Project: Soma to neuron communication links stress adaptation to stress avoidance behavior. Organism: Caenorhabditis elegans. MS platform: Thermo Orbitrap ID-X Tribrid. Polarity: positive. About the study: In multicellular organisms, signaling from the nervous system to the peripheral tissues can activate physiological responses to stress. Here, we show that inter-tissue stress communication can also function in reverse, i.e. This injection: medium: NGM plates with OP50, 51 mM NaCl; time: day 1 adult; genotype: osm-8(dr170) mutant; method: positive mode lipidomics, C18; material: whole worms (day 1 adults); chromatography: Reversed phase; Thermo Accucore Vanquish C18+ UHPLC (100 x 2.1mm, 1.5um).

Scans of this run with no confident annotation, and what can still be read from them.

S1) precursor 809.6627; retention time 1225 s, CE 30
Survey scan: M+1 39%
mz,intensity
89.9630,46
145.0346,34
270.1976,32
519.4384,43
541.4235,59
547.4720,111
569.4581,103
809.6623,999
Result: Ion C50H90NaO6+, likely [M+Na]+ of C50H90O6; structure open. Class: Glycerolipids.
Peak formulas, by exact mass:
809.6623 C50H90NaO6+ (precursor)
547.4720 C35H63O4+
541.4235 C35H57O4+
270.1976 C19H26O+•

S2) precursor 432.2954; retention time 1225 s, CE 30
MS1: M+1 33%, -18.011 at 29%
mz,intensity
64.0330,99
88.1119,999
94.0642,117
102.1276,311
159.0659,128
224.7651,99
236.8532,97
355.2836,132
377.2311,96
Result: Best ion formula, uncertain: C22H42NO7+.
Peak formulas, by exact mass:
355.2836 C21H39O4+ (CH3NO3 lost)
159.0659 C7H11O4+
102.1276 C6H16N+
94.0642 C6H8N+
88.1119 C5H14N+
Candidates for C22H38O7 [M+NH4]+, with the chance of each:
Ascorbyl palmitate, CCCCCCCCCCCCCCCC(=O)OCC(O)C1OC(=O)C(O)=C1O (14%)
something else (86%)

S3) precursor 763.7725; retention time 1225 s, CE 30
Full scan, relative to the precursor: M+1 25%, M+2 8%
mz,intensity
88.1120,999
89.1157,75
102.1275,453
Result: Best ion formula, uncertain: C50H100NO3+. What was isolated is the M+1 isotope of that ion.

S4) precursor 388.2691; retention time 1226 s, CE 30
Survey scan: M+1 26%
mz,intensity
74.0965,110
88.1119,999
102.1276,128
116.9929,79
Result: Best ion formula, uncertain: C20H38NO6+. This scan alone may not settle the call.
Peak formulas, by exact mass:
102.1276 C6H16N+
88.1119 C5H14N+
74.0965 C4H12N+

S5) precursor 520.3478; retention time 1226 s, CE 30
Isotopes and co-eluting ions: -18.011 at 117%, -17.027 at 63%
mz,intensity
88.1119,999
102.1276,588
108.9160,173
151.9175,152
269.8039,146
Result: By mass alone: 102.1276 C6H16N+, 88.1119 C5H14N+. Tentative formulas, best first: C26H50NO9+, score 0.22. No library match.

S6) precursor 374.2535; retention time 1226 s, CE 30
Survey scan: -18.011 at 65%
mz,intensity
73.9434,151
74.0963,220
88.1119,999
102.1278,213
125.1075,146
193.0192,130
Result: Best ion formula, uncertain: C19H36NO6+.
Peak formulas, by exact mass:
102.1278 C6H16N+
88.1119 C5H14N+
74.0963 C4H12N+

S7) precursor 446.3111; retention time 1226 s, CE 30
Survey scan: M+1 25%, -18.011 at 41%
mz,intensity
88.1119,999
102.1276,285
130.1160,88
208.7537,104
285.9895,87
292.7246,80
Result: Tentative formulas, best first: C23H44NO7+, score 0.59. Assuming C23H44NO7+: main product ions: 102.1276 C6H16N+, 88.1119 C5H14N+. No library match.

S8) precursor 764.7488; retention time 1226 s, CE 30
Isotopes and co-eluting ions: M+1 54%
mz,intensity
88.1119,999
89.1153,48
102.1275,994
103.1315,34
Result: By mass alone: 102.1275 C6H16N+, 88.1119 C5H14N+. No formula scored well. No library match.

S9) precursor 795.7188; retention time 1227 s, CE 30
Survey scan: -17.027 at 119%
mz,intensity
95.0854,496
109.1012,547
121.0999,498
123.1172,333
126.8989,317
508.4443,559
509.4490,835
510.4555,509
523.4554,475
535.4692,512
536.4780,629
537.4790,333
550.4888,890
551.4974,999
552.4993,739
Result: Composition C48H95N2O6+; not identified further. This ion alone may not settle the call.

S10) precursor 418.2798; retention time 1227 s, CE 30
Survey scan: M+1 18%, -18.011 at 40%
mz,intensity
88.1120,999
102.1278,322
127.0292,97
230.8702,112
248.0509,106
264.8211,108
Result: Best ion formula, uncertain: C21H40NO7+. This ion alone may not settle the call.
Peak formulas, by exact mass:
102.1278 C6H16N+
88.1120 C5H14N+

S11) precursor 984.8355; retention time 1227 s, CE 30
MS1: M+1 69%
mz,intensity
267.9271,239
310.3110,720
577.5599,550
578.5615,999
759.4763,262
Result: Best ion formula, uncertain: C65H110NO5+. This ion alone may not settle the call.

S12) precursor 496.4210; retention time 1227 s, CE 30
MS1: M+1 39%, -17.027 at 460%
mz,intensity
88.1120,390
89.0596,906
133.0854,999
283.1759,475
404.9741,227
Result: Best ion formula, uncertain: C26H58NO7+.

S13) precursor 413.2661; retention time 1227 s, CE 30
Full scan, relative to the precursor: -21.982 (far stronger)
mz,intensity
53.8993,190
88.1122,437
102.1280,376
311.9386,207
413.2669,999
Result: Best ion formula, uncertain: C24H38NaO4+. This scan alone may not settle the call. Much of the strong signal is not assigned to this ion.

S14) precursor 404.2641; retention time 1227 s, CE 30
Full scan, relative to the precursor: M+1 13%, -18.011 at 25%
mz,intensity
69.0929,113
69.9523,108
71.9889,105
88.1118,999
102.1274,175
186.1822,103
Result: Best ion formula, uncertain: C20H38NO7+. This scan alone may not settle the call.
Peak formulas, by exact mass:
102.1274 C6H16N+
88.1118 C5H14N+

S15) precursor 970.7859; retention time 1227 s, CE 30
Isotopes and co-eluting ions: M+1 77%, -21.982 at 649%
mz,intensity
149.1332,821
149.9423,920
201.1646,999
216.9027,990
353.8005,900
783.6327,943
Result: Best ion formula, uncertain: C63H104NO6+. Much of the strong signal is not assigned to this ion.
